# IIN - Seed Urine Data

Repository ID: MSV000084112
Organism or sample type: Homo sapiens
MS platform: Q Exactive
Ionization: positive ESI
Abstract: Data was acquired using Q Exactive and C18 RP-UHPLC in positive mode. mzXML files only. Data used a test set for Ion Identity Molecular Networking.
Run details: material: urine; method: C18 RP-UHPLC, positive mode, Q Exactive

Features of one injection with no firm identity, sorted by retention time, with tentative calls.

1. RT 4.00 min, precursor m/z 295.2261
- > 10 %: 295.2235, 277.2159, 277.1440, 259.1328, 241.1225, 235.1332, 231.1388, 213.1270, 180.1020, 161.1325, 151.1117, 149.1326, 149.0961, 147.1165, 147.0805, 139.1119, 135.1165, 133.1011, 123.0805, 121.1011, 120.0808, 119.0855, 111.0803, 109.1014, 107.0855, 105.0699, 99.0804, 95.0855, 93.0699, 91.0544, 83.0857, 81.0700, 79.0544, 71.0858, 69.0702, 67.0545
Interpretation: Losses from the precursor: H2O to 277.2159. Fragments with one fitting formula: 121.1011 C9H13+, 109.1014 C8H13+, 107.0855 C8H11+, 99.0804 C6H11O+, 95.0855 C7H11+, 93.0699 C7H9+, 81.0700 C6H9+, 71.0858 C5H11+. Formula: undetermined. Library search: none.

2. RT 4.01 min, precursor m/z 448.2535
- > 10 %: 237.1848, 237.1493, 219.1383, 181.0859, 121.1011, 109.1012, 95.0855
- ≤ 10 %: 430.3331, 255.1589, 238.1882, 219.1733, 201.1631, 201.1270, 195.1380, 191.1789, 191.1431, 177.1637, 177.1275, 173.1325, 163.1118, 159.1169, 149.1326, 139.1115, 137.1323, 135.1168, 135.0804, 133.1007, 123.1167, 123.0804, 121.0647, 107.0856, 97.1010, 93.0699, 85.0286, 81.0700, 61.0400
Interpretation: C21H38NO9+; most likely C21H34O9 as [M+NH4]+. No structure assigned. Estimated probability 0.81.

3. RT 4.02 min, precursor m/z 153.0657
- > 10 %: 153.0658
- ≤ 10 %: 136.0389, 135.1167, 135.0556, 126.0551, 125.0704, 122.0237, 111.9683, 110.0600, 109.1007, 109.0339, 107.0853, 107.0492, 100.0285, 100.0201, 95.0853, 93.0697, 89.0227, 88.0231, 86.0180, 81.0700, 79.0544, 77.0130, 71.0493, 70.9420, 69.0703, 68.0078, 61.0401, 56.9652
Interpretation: Losses from the precursor: NH3 to 136.0389, HCN to 126.0551, CH5N to 122.0237, HNCO to 110.0600. [M+H]+ of C7H8N2O2, probably N1-Methyl-2-pyridone-5-carboxamide, Cn1cc(C(N)=O)ccc1=O.

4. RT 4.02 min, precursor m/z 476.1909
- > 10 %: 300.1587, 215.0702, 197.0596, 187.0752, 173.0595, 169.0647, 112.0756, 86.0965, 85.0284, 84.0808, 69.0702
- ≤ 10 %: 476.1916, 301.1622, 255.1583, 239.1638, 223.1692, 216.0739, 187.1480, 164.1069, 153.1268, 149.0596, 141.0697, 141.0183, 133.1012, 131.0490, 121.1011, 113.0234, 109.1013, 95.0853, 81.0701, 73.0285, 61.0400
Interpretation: Losses from the precursor: C6H8O6 to 300.1587. C24H30NO9+; most likely C24H29NO9 as [M+H]+. No structure assigned. Estimated probability 0.84.

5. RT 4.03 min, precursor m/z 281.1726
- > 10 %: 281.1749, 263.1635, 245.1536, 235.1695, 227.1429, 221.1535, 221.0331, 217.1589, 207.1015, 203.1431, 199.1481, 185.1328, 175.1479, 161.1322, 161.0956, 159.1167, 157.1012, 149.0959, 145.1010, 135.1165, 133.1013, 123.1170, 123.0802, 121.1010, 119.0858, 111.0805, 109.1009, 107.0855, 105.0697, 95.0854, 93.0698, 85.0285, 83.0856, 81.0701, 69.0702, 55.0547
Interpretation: Best ion formula, uncertain: C14H26NaO4+. Possibly formed in the source. Estimated probability 0.84.

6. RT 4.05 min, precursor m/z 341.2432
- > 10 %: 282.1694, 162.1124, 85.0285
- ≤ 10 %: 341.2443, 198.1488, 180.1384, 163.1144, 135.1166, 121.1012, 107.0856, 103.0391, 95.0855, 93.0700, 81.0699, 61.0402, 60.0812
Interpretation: Losses from the precursor: C3H9N to 282.1694. Fragments: 282.1694 C15H24NO4+, 162.1124 C7H16NO3+. C18H33N2O4+; most likely C18H32N2O4 as [M+H]+. No structure assigned. Estimated probability 0.71.

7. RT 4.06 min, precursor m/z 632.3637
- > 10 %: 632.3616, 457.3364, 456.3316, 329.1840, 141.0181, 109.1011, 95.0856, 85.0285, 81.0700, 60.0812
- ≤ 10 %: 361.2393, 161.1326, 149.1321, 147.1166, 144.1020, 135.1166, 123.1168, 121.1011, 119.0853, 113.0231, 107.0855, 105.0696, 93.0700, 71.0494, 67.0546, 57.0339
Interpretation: Losses from the precursor: C6H8O6 to 456.3316. Fragments with one fitting formula: 135.1166 C10H15+, 121.1011 C9H13+, 109.1011 C8H13+, 95.0856 C7H11+, 85.0285 C4H5O2+, 81.0700 C6H9+, 71.0494 C4H7O+, 60.0812 C3H10N+. Commonly read as 85.0285 (the acylcarnitine marker), though other structures fit. Candidate ion formulas, none certain: C31H54NO12+ 0.65. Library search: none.

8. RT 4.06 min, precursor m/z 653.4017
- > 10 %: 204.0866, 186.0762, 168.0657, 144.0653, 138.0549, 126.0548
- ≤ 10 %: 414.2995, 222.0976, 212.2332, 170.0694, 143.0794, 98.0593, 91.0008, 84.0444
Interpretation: Tentatively CC(=O)NC1C(OC2CCC3(C)C(C2)CC(O)C2C3CCC3(C)C(C(C)CCC(=O)NCC(=O)O)CCC23)OC(CO)C(O)C1O or a related isomer (C34H56N2O10, [M+H]+). Estimated probability 0.51.
Chance of each structure for C34H56N2O10 [M+H]+: CC(=O)NC1C(OC2CC3CC(O)CCC3(C)C3CCC4(C)C(C(C)CCC(=O)NCC(=O)O)CCC4C23)OC(CO)C(O)C1O: 0.30; CC(=O)NC1C(OC2CCC3(C)C(C2)CC(O)C2C3CCC3(C)C(C(C)CCC(=O)NCC(=O)O)CCC23)OC(CO)C(O)C1O: 0.20; other: 0.50

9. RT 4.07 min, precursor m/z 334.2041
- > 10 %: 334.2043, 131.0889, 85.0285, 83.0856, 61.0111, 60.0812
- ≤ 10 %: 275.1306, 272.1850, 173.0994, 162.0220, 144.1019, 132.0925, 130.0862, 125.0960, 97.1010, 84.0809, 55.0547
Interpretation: Fragments with one fitting formula: 130.0862 C6H12NO2+, 125.0960 C8H13O+, 85.0285 C4H5O2+, 83.0856 C6H11+, 60.0812 C3H10N+, 55.0547 C4H7+. Commonly read as 85.0285 (the acylcarnitine marker), though other structures fit. Candidate ion formulas, none certain: C16H32NO4S+ 0.87. If right, neutral C16H31NO4S, [M+H]+. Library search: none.

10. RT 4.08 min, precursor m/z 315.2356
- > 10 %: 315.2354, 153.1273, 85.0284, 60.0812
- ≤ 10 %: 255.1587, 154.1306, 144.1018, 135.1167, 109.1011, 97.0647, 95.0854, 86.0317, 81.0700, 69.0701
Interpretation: Best ion formula, uncertain: C17H32NO4+. The selected precursor is its M+1 isotope peak. Estimated probability 0.78.

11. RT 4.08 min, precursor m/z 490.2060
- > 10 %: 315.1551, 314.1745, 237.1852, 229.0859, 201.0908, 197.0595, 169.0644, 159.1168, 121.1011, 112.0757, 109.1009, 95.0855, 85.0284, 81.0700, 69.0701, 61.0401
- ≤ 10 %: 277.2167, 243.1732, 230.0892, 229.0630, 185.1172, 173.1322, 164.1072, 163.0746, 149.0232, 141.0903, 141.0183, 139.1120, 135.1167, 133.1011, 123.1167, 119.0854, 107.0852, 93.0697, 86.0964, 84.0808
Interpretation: Losses from the precursor: C6H8O6 to 314.1745. Main product ions: 314.1745 C19H24NO3+, 229.0859 C14H13O3+, 112.0757 C6H10NO+. C25H32NO9+; most likely C25H31NO9 as [M+H]+. No structure assigned. Estimated probability 0.83.
Chance of each structure for C25H31NO9 [M+H]+: COc1cc(C=CC=CC=CC(=O)N2CCCCC2)ccc1OC1OC(C(=O)O)C(O)C(O)C1O (in silico): 0.15; other: 0.85

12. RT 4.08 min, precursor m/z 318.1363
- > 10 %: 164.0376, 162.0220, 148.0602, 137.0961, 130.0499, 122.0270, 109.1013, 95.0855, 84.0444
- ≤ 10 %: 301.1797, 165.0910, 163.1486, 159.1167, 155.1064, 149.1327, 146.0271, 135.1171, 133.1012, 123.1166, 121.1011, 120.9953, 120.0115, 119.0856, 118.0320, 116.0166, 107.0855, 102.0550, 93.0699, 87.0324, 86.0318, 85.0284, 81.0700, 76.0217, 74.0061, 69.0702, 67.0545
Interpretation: Fragments: 162.0220 C5H8NO3S+, 130.0499 C5H8NO3+, 122.0270 C3H8NO2S+. Best ion formula, uncertain: C14H24NO5S+. Estimated probability 0.53.

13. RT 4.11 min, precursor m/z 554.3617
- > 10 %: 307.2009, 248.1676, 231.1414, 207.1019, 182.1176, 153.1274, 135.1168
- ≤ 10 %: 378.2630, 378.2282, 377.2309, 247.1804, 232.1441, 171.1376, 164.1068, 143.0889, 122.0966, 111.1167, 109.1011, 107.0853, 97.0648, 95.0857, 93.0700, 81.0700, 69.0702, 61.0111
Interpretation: Fragments with one fitting formula: 153.1274 C10H17O+, 135.1168 C10H15+. Candidate ion formulas, none certain: C29H52N3O5S+ 0.08. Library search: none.

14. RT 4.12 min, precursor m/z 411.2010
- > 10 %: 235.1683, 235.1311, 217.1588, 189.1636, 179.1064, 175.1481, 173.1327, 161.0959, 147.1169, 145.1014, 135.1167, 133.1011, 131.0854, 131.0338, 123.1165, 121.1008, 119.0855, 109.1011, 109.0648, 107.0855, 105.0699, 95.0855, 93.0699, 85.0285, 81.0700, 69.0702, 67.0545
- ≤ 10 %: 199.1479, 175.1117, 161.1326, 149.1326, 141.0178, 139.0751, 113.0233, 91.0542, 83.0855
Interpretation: Losses from the precursor: C6H8O6 to 235.1683. Fragments: 135.1167 C10H15+, 109.1011 C8H13+, 107.0855 C8H11+, 93.0699 C7H9+. Best ion formula, uncertain: C21H31O8+. Estimated probability 0.81.

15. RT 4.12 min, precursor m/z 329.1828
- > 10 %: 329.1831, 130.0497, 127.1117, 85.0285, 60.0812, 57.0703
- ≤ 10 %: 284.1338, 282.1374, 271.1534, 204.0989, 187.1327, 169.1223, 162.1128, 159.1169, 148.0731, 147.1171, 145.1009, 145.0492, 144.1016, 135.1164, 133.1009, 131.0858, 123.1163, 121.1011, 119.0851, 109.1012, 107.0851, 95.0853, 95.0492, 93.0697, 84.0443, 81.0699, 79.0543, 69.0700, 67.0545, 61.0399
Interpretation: Fragments with one fitting formula: 162.1128 C7H16NO3+, 130.0497 C5H8NO3+, 127.1117 C8H15O+, 109.1012 C8H13+, 85.0285 C4H5O2+, 84.0443 C4H6NO+, 60.0812 C3H10N+, 57.0703 C4H9+. Commonly read as 85.0285 (the acylcarnitine marker), though other structures fit. Formula: undetermined. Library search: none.
